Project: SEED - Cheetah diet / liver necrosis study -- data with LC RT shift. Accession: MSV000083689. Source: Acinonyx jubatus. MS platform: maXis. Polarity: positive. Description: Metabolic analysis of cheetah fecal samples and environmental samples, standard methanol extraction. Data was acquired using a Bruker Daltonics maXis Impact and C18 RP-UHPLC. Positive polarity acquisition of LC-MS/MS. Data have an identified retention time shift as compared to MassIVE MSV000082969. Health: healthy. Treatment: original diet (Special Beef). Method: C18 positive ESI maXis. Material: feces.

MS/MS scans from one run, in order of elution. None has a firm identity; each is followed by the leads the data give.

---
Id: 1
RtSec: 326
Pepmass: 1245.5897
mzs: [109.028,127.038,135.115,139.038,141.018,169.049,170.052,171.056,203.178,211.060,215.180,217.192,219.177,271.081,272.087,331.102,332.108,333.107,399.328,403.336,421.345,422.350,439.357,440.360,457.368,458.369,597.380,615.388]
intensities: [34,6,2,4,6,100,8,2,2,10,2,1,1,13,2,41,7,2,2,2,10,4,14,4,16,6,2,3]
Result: Tentatively Soyasaponin Ah, CC(=O)OCC1OC(OC2C(O)COC(OC3C(O)C(C)(C)CC4C5=CCC6C7(C)CCC(OC8OC(C(=O)O)C(O)C(O)C8OC8OCC(O)C(O)C8O)C(C)(CO)C7CCC6(C)C5(C)CCC43C)C2O)C(OC(C)=O)C(OC(C)=O)C1OC(C)=O or a related isomer (C60H92O27, [M+H]+). Likely class: Prenol lipids.
Candidates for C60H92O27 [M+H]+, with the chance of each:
Soyasaponin Ah, CC(=O)OCC1OC(OC2C(O)COC(OC3C(O)C(C)(C)CC4C5=CCC6C7(C)CCC(OC8OC(C(=O)O)C(O)C(O)C8OC8OCC(O)C(O)C8O)C(C)(CO)C7CCC6(C)C5(C)CCC43C)C2O)C(OC(C)=O)C(OC(C)=O)C1OC(C)=O (0.69)
not listed (0.31)
Assigned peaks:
109.028 C6H5O2+
127.038 C6H7O3+
141.018 C6H5O4+
169.049 C8H9O4+
211.060 C10H11O5+
271.081 C12H15O7+
331.102 C14H19O9+
421.345 C30H45O+
439.357 C30H47O2+
457.368 C30H49O3+

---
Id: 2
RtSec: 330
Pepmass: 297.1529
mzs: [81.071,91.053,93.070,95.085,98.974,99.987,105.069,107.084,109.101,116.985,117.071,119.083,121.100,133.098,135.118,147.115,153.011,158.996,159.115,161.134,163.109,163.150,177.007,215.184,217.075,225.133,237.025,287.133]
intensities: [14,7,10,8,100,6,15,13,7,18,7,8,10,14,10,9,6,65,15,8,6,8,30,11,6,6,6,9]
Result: By mass alone: 121.100 C9H13+, 109.101 C8H13+, 95.085 C7H11+, 93.070 C7H9+, 91.053 C7H7+. No confident formula. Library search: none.

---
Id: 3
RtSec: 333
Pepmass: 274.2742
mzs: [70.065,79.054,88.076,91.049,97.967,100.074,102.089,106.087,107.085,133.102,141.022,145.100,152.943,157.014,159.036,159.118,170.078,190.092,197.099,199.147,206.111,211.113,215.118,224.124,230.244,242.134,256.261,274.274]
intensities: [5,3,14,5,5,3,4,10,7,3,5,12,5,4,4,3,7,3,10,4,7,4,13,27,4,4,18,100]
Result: Tentative composition C16H36NO2+.

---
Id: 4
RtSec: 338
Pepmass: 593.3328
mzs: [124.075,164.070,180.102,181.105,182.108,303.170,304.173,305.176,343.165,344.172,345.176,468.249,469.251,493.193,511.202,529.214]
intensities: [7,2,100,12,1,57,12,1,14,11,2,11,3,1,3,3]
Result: [M+H]+ of C33H44N4O6; best candidate, uncertain: Urobilinogen, CCC1=C(C)C(Cc2[nH]c(Cc3[nH]c(CC4NC(=O)C(C)=C4CC)c(C)c3CCC(=O)O)c(CCC(=O)O)c2C)NC1=O. Likely class: Tetrapyrroles and derivatives.
Candidates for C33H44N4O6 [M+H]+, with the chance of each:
Urobilinogen, CCC1=C(C)C(Cc2[nH]c(Cc3[nH]c(CC4NC(=O)C(C)=C4CC)c(C)c3CCC(=O)O)c(CCC(=O)O)c2C)NC1=O (0.65)
CCC1=C(C)C(Cc2[nH]c(Cc3[nH]c(CC4NC(=O)C(CC)=C4C)c(C)c3CCC(=O)O)c(CCC(=O)O)c2C)NC1=O (0.06)
not listed (0.29)
Assigned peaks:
124.075 C7H10NO+
180.102 C10H14NO2+
303.170 C17H23N2O3+
343.165 C19H23N2O4+
344.172 C19H24N2O4+•
468.249 C26H34N3O5+

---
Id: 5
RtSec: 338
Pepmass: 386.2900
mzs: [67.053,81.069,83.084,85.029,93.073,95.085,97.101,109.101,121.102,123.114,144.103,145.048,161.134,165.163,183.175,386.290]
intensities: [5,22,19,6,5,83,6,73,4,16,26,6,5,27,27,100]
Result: Tentative composition C21H40NO5+. Another ion of the same compound would help confirm this.
Assigned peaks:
81.069 C6H9+
85.029 C4H5O2+
95.085 C7H11+
97.101 C7H13+
109.101 C8H13+
121.102 C9H13+
165.163 C12H21+
386.290 C21H40NO5+ (precursor)

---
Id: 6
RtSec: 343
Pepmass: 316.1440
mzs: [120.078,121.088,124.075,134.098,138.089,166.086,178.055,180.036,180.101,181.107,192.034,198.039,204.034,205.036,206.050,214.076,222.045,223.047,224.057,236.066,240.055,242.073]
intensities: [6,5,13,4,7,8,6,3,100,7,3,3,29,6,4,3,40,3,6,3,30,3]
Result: Reads as calcium adduct ion (CaC13H26NO5+).

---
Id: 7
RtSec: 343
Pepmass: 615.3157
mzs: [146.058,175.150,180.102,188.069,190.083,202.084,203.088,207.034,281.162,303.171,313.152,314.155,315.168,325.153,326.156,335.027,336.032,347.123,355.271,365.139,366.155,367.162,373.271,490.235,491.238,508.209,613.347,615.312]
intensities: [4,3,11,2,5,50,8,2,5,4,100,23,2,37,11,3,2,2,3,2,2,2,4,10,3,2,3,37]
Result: [M+Na]+ of C33H44N4O6; best candidate, uncertain: Urobilinogen, CCC1=C(C)C(Cc2[nH]c(Cc3[nH]c(CC4NC(=O)C(C)=C4CC)c(C)c3CCC(=O)O)c(CCC(=O)O)c2C)NC1=O. Likely class: Tetrapyrroles and derivatives.
Candidates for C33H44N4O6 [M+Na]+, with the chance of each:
Urobilinogen, CCC1=C(C)C(Cc2[nH]c(Cc3[nH]c(CC4NC(=O)C(C)=C4CC)c(C)c3CCC(=O)O)c(CCC(=O)O)c2C)NC1=O (0.56)
CCC1=C(C)C(Cc2[nH]c(Cc3[nH]c(CC4NC(=O)C(CC)=C4C)c(C)c3CCC(=O)O)c(CCC(=O)O)c2C)NC1=O (0.16)
not listed (0.28)
Assigned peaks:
180.102 C10H14NO2+
202.084 C10H13NNaO2+
313.152 C16H22N2NaO3+
615.312 C33H44N4NaO6+ (precursor)

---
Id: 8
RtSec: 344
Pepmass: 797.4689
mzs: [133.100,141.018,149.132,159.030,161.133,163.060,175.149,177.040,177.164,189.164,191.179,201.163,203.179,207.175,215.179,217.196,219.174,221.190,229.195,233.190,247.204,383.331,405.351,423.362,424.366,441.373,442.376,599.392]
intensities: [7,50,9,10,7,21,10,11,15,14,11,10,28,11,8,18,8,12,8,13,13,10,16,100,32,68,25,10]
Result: Tentatively Soyasaponin III, CC1(C)CC(O)C2(C)CCC3(C)C(=CCC4C5(C)CCC(OC6OC(C(=O)O)C(O)C(O)C6OC6OC(CO)C(O)C(O)C6O)C(C)(CO)C5CCC43C)C2C1 or a related isomer (C42H68O14, [M+H]+). Likely class: Prenol lipids.
Candidates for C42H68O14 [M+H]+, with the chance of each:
Soyasaponin III, CC1(C)CC(O)C2(C)CCC3(C)C(=CCC4C5(C)CCC(OC6OC(C(=O)O)C(O)C(O)C6OC6OC(CO)C(O)C(O)C6O)C(C)(CO)C5CCC43C)C2C1 (0.69)
CC1(C)CC2C3=CCC4C5(C)CCC(OC6OC(C(=O)O)C(O)C(O)C6OC6OC(CO)C(O)C(O)C6O)C(C)(CO)C5CCC4(C)C3(C)CCC2(C)CC1O (0.07)
not listed (0.24)
Assigned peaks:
141.018 C6H5O4+
149.132 C11H17+
161.133 C12H17+
163.060 C6H11O5+
175.149 C13H19+
177.164 C13H21+
189.164 C14H21+
191.179 C14H23+
201.163 C15H21+
203.179 C15H23+
207.175 C14H23O+
215.179 C16H23+
219.174 C15H23O+
221.190 C15H25O+
229.195 C17H25+
233.190 C16H25O+
247.204 C17H27O+
383.331 C27H43O+
405.351 C30H45+
423.362 C30H47O+
441.373 C30H49O2+
599.392 C36H55O7+

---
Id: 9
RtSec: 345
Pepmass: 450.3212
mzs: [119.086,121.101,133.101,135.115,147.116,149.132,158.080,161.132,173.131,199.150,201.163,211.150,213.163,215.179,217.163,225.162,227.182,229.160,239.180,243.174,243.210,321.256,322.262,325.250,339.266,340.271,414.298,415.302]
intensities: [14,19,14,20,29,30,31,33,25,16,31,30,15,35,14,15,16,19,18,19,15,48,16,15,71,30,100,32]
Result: [M+H]+ of C26H43NO5, probably Glycoursodeoxycholic acid, CC(CCC(=O)NCC(=O)O)C1CCC2C3C(O)CC4CC(O)CCC4(C)C3CCC12C. Likely class: Steroids and steroid derivatives.
Candidates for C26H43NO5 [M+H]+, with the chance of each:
Glycoursodeoxycholic acid, CC(CCC(=O)NCC(=O)O)C1CCC2C3C(O)CC4CC(O)CCC4(C)C3CCC12C (0.80)
glycodeoxycholic acid, CC(CCC(=O)NCC(=O)O)C1CCC2C3CCC4CC(O)CCC4(C)C3CC(O)C12C (0.03)
not listed (0.17)
Assigned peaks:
119.086 C9H11+
121.101 C9H13+
133.101 C10H13+
147.116 C11H15+
149.132 C11H17+
158.080 C7H12NO3+ (piece *C(C)CCC(=O)NCC(=O)O)
161.132 C12H17+
201.163 C15H21+
213.163 C16H21+
215.179 C16H23+
243.174 C17H23O+
243.210 C18H27+
321.256 C24H33+
339.266 C24H35O+
414.298 C26H40NO3+ loss of 2 H2O

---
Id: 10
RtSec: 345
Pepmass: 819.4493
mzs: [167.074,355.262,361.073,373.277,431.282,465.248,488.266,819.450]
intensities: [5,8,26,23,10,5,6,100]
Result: The ion is C42H68NaO14+. A better scan would help confirm this.

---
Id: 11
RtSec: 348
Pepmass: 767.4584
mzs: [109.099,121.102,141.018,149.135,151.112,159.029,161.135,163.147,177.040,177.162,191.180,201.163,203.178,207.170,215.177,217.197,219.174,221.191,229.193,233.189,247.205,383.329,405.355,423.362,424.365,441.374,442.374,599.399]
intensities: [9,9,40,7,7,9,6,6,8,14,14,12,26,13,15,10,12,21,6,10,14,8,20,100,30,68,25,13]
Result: Likely Soyasaponin IV, CC1(C)CC(O)C2(C)CCC3(C)C(=CCC4C5(C)CCC(OC6OC(C(=O)O)C(O)C(O)C6OC6OCC(O)C(O)C6O)C(C)(CO)C5CCC43C)C2C1 or a close isomer (C41H66O13, [M+H]+).
Candidates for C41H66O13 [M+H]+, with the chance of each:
Soyasaponin IV, CC1(C)CC(O)C2(C)CCC3(C)C(=CCC4C5(C)CCC(OC6OC(C(=O)O)C(O)C(O)C6OC6OCC(O)C(O)C6O)C(C)(CO)C5CCC43C)C2C1 (0.31)
CC1(C)CC(O)C2(C)CCC3(C)C(=CCC4C5(C)CCC(OC6OC(C(=O)O)C(O)C(O)C6OC6OC(CO)C(O)C6O)C(C)(CO)C5CCC43C)C2C1 (0.05)
not listed (0.64)
Assigned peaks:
141.018 C6H5O4+
151.112 C10H15O+
159.029 C6H7O5+
177.040 C6H9O6+
191.180 C14H23+
201.163 C15H21+
203.178 C15H23+
219.174 C15H23O+
233.189 C16H25O+
247.205 C17H27O+
383.329 C27H43O+
423.362 C30H47O+
441.374 C30H49O2+
599.399 C29H59O12+

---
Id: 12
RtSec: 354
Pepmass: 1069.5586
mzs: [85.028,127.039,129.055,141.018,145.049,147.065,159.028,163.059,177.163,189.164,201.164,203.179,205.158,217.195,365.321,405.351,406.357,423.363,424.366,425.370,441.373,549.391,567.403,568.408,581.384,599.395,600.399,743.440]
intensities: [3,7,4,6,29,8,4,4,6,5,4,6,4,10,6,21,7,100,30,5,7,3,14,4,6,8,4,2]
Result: Likely Soyasaponin bg, CC1=C(O)C(=O)CC(OC2CC(C)(C)CC3C4=CCC5C6(C)CCC(OC7OC(C(=O)O)C(O)C(O)C7OC7OC(CO)C(O)C(O)C7OC7OC(C)C(O)C(O)C7O)C(C)(CO)C6CCC5(C)C4(C)CCC23C)O1 or a close isomer (C54H84O21, [M+H]+).
Candidates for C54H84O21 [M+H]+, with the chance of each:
Soyasaponin bg, CC1=C(O)C(=O)CC(OC2CC(C)(C)CC3C4=CCC5C6(C)CCC(OC7OC(C(=O)O)C(O)C(O)C7OC7OC(CO)C(O)C(O)C7OC7OC(C)C(O)C(O)C7O)C(C)(CO)C6CCC5(C)C4(C)CCC23C)O1 (0.72)
not listed (0.28)
Assigned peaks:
127.039 C6H7O3+
141.018 C6H5O4+
145.049 C6H9O4+
147.065 C6H11O4+
177.163 C13H21+
189.164 C14H21+
201.164 C15H21+
203.179 C15H23+
205.158 C14H21O+
217.195 C16H25+
365.321 C27H41+
405.351 C30H45+
423.363 C30H47O+
441.373 C30H49O2+
599.395 C36H55O7+

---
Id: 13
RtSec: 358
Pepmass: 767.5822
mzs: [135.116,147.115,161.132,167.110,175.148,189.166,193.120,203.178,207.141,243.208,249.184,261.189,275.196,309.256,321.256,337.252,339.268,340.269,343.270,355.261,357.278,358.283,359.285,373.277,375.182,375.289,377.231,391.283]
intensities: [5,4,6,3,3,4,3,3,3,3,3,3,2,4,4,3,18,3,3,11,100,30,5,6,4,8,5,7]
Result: Tentatively CC(CCC(=O)OC1CCC2(C)C(CCC3C2CC(O)C2(C)C(C(C)CCC(=O)O)CCC32)C1)C1CCC2C3CCC4CC(O)CCC4(C)C3CC(O)C12C or a related isomer (C48H78O7, [M+H]+). Likely class: Steroids and steroid derivatives.
Candidates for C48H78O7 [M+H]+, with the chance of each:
CC(CCC(=O)OC1CCC2(C)C(C1)CC(O)C1C2CCC2(C)C(C(C)CCC(=O)O)CCC12)C1CCC2C3C(O)CC4CC(O)CCC4(C)C3CCC12C (0.12)
CC(CCC(=O)OC1CCC2(C)C(CCC3C2CC(O)C2(C)C(C(C)CCC(=O)O)CCC32)C1)C1CCC2C3CCC4CC(O)CCC4(C)C3CC(O)C12C (0.08)
CC(CCC(=O)O)C1CCC2C3C(O)CC4CC(OC(=O)CCC(C)C5CCC6C7CCC8CC(O)CCC8(C)C7CC(O)C56C)CCC4(C)C3CCC12C (0.03)
CC(CCC(=O)OC1CCC2(C)C(C1)CC(O)C1C2CCC2(C)C(C(C)CCC(=O)O)CCC12)C1CCC2C3CC(O)C4CC(O)CCC4(C)C3CCC12C (0.03)
CC(CCC(=O)OC1CC2CC(O)CCC2(C)C2CCC3(C)C(C(C)CCC(=O)O)CCC3C12)C1CCC2C3C(O)CC4CC(O)CCC4(C)C3CCC12C (0.03)
not listed (0.71)
Assigned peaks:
135.116 C10H15+
161.132 C12H17+
339.268 C24H35O+
355.261 C24H35O2+
357.278 C24H37O2+
375.289 C24H39O3+
377.231 C22H33O5+
391.283 C24H39O4+

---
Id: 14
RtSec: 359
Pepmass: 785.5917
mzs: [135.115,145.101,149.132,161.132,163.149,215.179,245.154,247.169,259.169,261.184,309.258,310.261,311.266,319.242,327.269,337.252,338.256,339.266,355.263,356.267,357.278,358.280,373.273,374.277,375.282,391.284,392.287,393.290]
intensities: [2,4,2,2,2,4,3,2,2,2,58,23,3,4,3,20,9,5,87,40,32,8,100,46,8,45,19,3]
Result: Tentative composition C48H81O8+.
Assigned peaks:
215.179 C16H23+
309.258 C23H33+
337.252 C24H33O+
355.263 C24H35O2+
357.278 C24H37O2+
373.273 C24H37O3+
391.284 C24H39O4+

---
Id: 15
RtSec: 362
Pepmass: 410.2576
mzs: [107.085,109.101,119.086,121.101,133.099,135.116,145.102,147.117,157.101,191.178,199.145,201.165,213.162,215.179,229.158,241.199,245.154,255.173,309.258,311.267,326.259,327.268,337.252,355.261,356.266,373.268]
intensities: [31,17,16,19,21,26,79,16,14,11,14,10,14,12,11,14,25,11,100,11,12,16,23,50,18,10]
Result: By mass alone: 157.101 C12H13+, 147.117 C11H15+, 135.116 C10H15+, 121.101 C9H13+, 119.086 C9H11+, 109.101 C8H13+, 107.085 C8H11+. No confident formula. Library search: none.

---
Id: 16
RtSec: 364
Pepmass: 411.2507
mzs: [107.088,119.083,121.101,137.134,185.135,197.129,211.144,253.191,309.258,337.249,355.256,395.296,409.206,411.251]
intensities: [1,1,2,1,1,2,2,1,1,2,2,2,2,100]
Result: Tentative composition C24H36NaO4+.
Candidates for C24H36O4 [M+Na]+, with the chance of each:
9(11),(5beta)-Cholenic acid-3alpha-ol-12-one, CC(CCC(=O)O)C1CCC2C3CCC4CC(O)CCC4(C)C3=CC(=O)C12C (0.10)
CC(CCC(=O)O)C1CCC2C3=CCC4CC(O)CCC4(C)C3=CC(O)C21C (0.05)
3alpha,12alpha-Dihydroxy-5beta-chola-7,14-dien-24-oic Acid, CC(CCC(=O)O)C1CC=C2C3=CCC4CC(O)CCC4(C)C3CC(O)C21C (0.04)
not listed (0.81)
Assigned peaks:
121.101 C9H13+
309.258 C23H33+
337.249 C22H34NaO+ loss of C2H2O3
411.251 C24H36NaO4+ (precursor)

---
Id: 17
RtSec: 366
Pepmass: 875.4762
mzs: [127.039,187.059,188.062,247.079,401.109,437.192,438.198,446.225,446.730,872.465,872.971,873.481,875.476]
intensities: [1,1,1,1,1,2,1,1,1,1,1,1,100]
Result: Ion C45H72NaO15+, likely [M+Na]+ of C45H72O15; structure open. Another ion of the same compound would help confirm this.
Assigned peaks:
127.039 C6H7O3+
187.059 C8H11O5+
188.062 C15H8+•
247.079 C8H16NaO7+
401.109 C17H21O11+
437.192 C24H30NaO6+
446.225 C32H30O2+•
875.476 C45H72NaO15+ (precursor)

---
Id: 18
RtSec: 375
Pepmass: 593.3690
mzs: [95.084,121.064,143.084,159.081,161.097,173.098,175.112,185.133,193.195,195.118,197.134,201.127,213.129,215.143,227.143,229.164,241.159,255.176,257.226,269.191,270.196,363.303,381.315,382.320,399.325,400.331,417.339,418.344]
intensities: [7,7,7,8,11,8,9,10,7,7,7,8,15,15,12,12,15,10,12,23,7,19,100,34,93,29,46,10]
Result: Ion C33H53O9+, likely [M+H]+ of C33H52O9; structure open.
Assigned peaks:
121.064 C8H9O+
161.097 C11H13O+
175.112 C12H15O+
185.133 C14H17+
193.195 C14H25+
201.127 C14H17O+
215.143 C15H19O+
227.143 C16H19O+
241.159 C17H21O+
257.226 C19H29+
269.191 C19H25O+
363.303 C27H39+
381.315 C27H41O+
399.325 C27H43O2+

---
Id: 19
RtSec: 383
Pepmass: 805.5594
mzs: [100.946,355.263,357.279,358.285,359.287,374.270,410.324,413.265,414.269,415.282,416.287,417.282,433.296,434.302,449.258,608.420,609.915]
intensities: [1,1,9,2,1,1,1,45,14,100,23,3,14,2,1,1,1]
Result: Tentative composition C48H78NaO8+. Likely class: Steroids and steroid derivatives.
Candidates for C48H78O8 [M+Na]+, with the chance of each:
CC(CCC(=O)OC1CCC2(C)C(C1)CC(O)C1C2CC(O)C2(C)C(C(C)CCC(=O)O)CCC12)C1CCC2C3CCC4CC(O)CCC4(C)C3CC(O)C12C (0.13)
CC(CCC(=O)OC1CCC2(C)C(C1)CC(O)C1C2CC(O)C2(C)C(C(C)CCC(=O)O)CCC12)C1CCC2C3C(O)CC4CC(O)CCC4(C)C3CCC12C (0.11)
not listed (0.76)
Assigned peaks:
357.279 C24H37O2+
413.265 C24H38NaO4+
433.296 C26H41O5+
